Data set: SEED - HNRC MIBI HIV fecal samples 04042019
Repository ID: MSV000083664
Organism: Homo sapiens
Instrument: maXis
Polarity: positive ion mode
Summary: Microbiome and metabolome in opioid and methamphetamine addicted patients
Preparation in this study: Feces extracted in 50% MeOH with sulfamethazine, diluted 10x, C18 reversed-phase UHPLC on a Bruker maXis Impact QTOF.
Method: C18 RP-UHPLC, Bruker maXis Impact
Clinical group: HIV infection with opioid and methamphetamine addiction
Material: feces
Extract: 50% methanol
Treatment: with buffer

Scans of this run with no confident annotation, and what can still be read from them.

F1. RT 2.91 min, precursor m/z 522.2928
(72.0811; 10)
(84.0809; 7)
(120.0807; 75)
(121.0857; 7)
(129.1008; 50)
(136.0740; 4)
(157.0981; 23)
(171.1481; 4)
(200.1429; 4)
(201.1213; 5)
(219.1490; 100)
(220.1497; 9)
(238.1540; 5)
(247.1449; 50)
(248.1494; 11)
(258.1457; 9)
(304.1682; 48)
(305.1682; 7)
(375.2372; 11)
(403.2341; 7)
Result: Small ions: 120.0807 C8H10N+, 84.0809 C5H10N+, 72.0811 C4H10N+. Possible markers: 120.0807 (phenylalanine immonium). No confident formula. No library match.

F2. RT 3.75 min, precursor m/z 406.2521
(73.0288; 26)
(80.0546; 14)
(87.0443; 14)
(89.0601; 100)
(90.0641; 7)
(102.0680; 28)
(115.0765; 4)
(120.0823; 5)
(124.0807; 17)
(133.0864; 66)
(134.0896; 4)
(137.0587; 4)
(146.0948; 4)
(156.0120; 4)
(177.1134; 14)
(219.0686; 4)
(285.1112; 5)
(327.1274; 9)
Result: Small ions: 89.0601 C4H9O2+, 87.0443 C4H7O2+, 73.0288 C3H5O2+. Possible markers: 89.0601 (polyethylene glycol unit). No confident formula. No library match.

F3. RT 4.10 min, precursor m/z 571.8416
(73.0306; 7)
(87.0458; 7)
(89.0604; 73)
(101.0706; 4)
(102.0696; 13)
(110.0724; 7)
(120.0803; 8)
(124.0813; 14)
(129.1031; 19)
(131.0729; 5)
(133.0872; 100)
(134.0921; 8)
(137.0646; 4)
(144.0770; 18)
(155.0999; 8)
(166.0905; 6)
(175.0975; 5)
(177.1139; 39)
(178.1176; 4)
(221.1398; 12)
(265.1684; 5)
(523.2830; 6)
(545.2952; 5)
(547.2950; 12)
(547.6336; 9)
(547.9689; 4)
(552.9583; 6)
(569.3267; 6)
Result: Small ions: 129.1031 C6H13N2O+, 89.0604 C4H9O2+. Possible markers: 89.0604 (polyethylene glycol unit). No confident formula. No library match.
